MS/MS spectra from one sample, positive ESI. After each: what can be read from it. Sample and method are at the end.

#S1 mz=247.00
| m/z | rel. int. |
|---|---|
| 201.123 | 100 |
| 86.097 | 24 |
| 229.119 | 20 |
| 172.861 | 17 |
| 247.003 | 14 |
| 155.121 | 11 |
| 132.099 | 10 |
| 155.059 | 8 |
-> Likely inorganic or metal-containing ion. This scan alone may not settle the call. Confidence 0.78. Retention 3.6 min.

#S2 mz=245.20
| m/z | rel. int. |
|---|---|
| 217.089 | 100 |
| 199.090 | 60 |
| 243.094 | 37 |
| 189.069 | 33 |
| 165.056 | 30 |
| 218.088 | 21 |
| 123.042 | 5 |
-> Likely inorganic or metal-containing ion. This scan alone may not settle the call. Confidence 0.78. Retention 3.6 min.

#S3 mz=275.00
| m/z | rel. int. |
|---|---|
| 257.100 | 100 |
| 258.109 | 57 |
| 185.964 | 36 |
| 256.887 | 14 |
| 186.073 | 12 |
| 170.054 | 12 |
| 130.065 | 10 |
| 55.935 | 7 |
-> Likely inorganic or metal-containing ion. This scan alone may not settle the call. Confidence 0.78. Retention 3.6 min.

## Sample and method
Organism: Mus musculus
MS platform: ABI Sciex 5600 TripleTOF
Preparation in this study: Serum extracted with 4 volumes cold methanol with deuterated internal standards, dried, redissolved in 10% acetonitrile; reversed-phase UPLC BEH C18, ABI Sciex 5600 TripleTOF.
Material: serum
Genotype: wild type
Treatment: none (chow diet)
This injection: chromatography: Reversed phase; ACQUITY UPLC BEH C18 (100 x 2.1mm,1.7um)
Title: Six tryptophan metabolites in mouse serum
